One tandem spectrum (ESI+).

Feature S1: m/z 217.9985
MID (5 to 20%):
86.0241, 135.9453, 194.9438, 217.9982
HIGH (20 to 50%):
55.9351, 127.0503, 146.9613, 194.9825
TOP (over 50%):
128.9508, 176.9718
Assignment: Likely inorganic or metal-containing ion. Observed at 257 s.

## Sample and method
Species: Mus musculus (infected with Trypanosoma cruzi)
Acquired on: Q Exactive
Run details: material: blood plasma; health: chronic Chagas disease; latitude and longitude as deposited: 35.19 N, 97.44 W; method: polar C18, positive mode, Q Exactive; treatment: vehicle; extract: methanol (100%)
Study: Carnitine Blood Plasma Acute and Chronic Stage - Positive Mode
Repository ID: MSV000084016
